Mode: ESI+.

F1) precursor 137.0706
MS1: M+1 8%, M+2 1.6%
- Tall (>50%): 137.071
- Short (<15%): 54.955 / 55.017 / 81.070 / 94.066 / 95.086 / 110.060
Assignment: Likely formula C7H9N2O ([M]+, ion C7H9N2O+). Class: Pyridines and derivatives. RT = 13.1 min CE 40.
Ranked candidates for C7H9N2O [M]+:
- 1-Methylnicotinamide, C[n+]1cccc(C(N)=O)c1 (0.44)
- other (0.56)

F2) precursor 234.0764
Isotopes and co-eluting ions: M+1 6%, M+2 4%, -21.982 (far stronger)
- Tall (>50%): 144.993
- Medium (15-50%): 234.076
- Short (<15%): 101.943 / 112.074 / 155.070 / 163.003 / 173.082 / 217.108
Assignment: [M+Na]+ of C7H17NO4S; best candidate, uncertain: C[N+](C)(CCO)CCCS(=O)(=O)[O-]. Class: Organic sulfonic acids and derivatives. RT = 13.1 min CE 35.
Ranked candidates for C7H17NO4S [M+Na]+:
- C[N+](C)(CCO)CCCS(=O)(=O)[O-] (0.59)
- other (0.41)

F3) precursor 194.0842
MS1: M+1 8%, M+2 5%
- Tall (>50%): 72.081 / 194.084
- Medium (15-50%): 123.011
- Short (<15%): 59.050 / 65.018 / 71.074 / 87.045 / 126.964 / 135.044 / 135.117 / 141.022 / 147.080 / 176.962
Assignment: Fragments: 123.011 C3H7O3S+, 87.045 C4H7O2+, 72.081 C4H10N+. Best ion formula, uncertain: C7H16NO3S+. RT = 13.2 min CE 35.

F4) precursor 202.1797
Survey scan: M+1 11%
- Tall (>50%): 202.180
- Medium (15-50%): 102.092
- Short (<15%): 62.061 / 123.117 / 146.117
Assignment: [M+H]+ of C11H23NO2, probably 4-Hydroxy-1-(2-hydroxyethyl)-2,2,6,6-tetramethylpiperidine, CC1(C)CC(O)CC(C)(C)N1CCO. Class: Piperidines. RT = 13.2 min CE 35.
Ranked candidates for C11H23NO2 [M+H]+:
- 4-Hydroxy-1-(2-hydroxyethyl)-2,2,6,6-tetramethylpiperidine, CC1(C)CC(O)CC(C)(C)N1CCO (0.78)
- 1-(2-hydroxyethyl)-2,2,5,6-tetramethylpiperidin-4-ol, CC1C(O)CC(C)(C)N(CCO)C1C (0.04)
- 1-(2-hydroxyethyl)-2,2,5,5-tetramethylpiperidin-4-ol, CC1(C)CN(CCO)C(C)(C)CC1O (0.04)
- other (0.14)

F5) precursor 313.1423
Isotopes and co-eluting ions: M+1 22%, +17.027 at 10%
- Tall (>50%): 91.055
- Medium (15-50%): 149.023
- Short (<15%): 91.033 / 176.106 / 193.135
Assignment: Likely Benzyl butyl phthalate, CCCCOC(=O)c1ccccc1C(=O)OCc1ccccc1 or a close isomer (C19H20O4, [M+H]+). Class: Benzene and substituted derivatives. RT = 13.4 min CE 35.
Ranked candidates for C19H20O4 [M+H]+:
- Benzyl butyl phthalate, CCCCOC(=O)c1ccccc1C(=O)OCc1ccccc1 (0.86)
- other (0.14)

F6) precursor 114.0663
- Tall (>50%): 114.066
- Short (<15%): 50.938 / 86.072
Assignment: Likely formula C4H7N3O ([M+H]+, ion C4H8N3O+). This scan alone may not settle the call. RT = 13.4 min CE 35.
Ranked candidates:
- Creatinine, CN1CC(=O)NC1=N as [M+H]+ (0.39)
- Creatine, CN(CC(=O)O)C(=N)N as [M+H-H2O]+ (0.05)
- 2-amino-3-methylimidazol-4-ol, Cn1c(O)cnc1N as [M+H]+ (0.03)
- other (0.53)

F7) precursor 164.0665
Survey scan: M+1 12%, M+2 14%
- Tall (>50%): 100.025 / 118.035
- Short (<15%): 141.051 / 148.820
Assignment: Likely magnesium adduct ion: MgC6H10N3O+. RT = 13.4 min CE 35.

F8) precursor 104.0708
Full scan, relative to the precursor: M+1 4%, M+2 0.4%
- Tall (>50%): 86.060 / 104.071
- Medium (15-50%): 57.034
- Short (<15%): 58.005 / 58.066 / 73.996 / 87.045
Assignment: [M+H]+ of C4H9NO2; best candidate, uncertain: 3-aminoisobutanoic acid, CC(CN)C(=O)O. RT = 13.5 min CE 35.
Ranked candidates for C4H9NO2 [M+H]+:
- 3-aminoisobutanoic acid, CC(CN)C(=O)O (0.62)
- other (0.38)

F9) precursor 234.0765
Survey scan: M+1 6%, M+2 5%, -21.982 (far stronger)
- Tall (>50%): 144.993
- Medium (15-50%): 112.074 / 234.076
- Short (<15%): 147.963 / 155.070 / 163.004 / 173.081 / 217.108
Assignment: Fragment formulas: 163.004 C3H8NaO4S+, 144.993 C3H6NaO3S+, 112.074 C4H11NNaO+. [M+Na]+ of C7H17NO4S; best candidate, uncertain: C[N+](C)(CCO)CCCS(=O)(=O)[O-]. Class: Organic sulfonic acids and derivatives. RT = 13.6 min CE 35.
Ranked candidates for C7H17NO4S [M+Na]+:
- C[N+](C)(CCO)CCCS(=O)(=O)[O-] (0.59)
- other (0.41)

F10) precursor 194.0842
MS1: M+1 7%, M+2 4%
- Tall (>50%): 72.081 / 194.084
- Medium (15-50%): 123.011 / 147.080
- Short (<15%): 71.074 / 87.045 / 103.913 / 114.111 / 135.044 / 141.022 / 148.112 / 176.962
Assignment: Best ion formula, uncertain: C7H16NO3S+. RT = 13.6 min CE 35.

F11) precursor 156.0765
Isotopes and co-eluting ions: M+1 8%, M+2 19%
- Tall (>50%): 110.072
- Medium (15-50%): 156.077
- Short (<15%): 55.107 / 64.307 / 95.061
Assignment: Best structure, with high confidence: histidine, NC(Cc1c[nH]cn1)C(=O)O (C6H9N3O2, [M+H]+). Class: Carboxylic acids and derivatives. RT = 13.7 min CE 35.
Ranked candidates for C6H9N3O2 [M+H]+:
- histidine, NC(Cc1c[nH]cn1)C(=O)O (0.95)
- other (0.05)

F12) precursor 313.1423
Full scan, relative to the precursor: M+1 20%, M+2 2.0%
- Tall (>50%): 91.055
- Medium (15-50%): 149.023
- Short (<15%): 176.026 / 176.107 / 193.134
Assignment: Assigned ions: 149.023 C8H5O3+, 91.055 C7H7+. Likely Benzyl butyl phthalate, CCCCOC(=O)c1ccccc1C(=O)OCc1ccccc1 or a close isomer (C19H20O4, [M+H]+). Class: Benzene and substituted derivatives. RT = 13.8 min CE 35.
Ranked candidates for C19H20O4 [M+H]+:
- Benzyl butyl phthalate, CCCCOC(=O)c1ccccc1C(=O)OCc1ccccc1 (0.86)
- other (0.14)

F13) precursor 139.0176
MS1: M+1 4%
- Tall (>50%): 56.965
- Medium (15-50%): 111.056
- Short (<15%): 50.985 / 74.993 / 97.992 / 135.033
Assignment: Likely calcium adduct ion: CaC4H7N2O+. This scan alone may not settle the call. RT = 13.8 min CE 40.

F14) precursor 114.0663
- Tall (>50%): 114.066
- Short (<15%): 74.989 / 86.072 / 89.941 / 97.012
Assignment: Ion formula C4H8N3O+; adduct and structure open. This scan alone may not settle the call. The spectrum may be mixed. RT = 13.8 min CE 35.

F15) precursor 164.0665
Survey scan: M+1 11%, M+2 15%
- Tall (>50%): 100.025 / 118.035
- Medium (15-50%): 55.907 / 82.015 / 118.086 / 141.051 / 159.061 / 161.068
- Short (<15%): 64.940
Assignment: Likely magnesium adduct ion: MgC6H10N3O+. RT = 13.8 min CE 35.

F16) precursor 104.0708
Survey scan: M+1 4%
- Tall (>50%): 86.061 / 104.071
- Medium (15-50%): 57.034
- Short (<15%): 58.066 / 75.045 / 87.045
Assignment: Assigned ions: 87.045 C4H7O2+, 86.061 C4H8NO+, 58.066 C3H8N+, 57.034 C3H5O+. [M+H]+ of C4H9NO2; best candidate, uncertain: 3-aminoisobutanoic acid, CC(CN)C(=O)O. RT = 13.9 min CE 35.
Ranked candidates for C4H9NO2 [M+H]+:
- 3-aminoisobutanoic acid, CC(CN)C(=O)O (0.62)
- other (0.38)

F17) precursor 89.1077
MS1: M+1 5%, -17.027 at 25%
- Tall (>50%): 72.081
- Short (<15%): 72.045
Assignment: Best ion formula, uncertain: C4H13N2+. RT = 13.9 min CE 35.

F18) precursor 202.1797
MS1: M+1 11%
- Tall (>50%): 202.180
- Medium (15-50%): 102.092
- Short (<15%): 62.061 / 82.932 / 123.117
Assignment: Main product ions: 123.117 C9H15+, 102.092 C5H12NO+, 62.061 C2H8NO+. [M+H]+ of C11H23NO2, probably 4-Hydroxy-1-(2-hydroxyethyl)-2,2,6,6-tetramethylpiperidine, CC1(C)CC(O)CC(C)(C)N1CCO. Class: Piperidines. RT = 13.9 min CE 35.
Ranked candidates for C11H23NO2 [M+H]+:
- 4-Hydroxy-1-(2-hydroxyethyl)-2,2,6,6-tetramethylpiperidine, CC1(C)CC(O)CC(C)(C)N1CCO (0.78)
- 1-(2-hydroxyethyl)-2,2,5,6-tetramethylpiperidin-4-ol, CC1C(O)CC(C)(C)N(CCO)C1C (0.04)
- 1-(2-hydroxyethyl)-2,2,5,5-tetramethylpiperidin-4-ol, CC1(C)CN(CCO)C(C)(C)CC1O (0.04)
- other (0.14)

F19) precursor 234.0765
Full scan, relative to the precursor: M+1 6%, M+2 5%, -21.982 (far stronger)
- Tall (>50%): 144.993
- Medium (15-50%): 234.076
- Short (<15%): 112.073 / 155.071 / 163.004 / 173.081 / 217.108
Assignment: [M+Na]+ of C7H17NO4S; best candidate, uncertain: C[N+](C)(CCO)CCCS(=O)(=O)[O-]. Class: Organic sulfonic acids and derivatives. RT = 14.0 min CE 35.
Ranked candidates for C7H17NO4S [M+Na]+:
- C[N+](C)(CCO)CCCS(=O)(=O)[O-] (0.59)
- other (0.41)

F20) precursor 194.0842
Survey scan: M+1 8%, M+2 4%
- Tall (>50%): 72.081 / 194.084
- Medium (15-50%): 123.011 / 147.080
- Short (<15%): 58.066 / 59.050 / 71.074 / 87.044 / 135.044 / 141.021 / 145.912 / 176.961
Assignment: Best ion formula, uncertain: C7H16NO3S+. RT = 14.0 min CE 35.

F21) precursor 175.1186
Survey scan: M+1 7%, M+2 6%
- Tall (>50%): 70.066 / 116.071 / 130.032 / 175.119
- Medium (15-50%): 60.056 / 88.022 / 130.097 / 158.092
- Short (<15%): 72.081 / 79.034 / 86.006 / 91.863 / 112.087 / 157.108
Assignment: [M+H]+ of C6H14N4O2; best candidate, uncertain: Arginine, NC(N)=NCCCC(N)C(=O)O. Class: Carboxylic acids and derivatives. RT = 14.1 min CE 35.
Ranked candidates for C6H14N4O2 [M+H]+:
- Arginine, NC(N)=NCCCC(N)C(=O)O (0.69)
- other (0.31)

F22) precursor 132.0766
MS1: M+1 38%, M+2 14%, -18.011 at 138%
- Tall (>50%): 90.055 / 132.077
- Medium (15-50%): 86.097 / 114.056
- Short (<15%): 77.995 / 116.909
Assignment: Low-mass fragments fit 90.055 C3H8NO2+. RT = 14.1 min CE 35.

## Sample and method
Source: Mus musculus
Acquired on: Thermo Q Exactive Orbitrap
Sample metadata: time: embryonic day 15; genotype: wild type dam; material: fetal brain; treatment: 13C-glucose infusion of dam for 3 hours; health: normal pregnancy (euglycemic)
Title: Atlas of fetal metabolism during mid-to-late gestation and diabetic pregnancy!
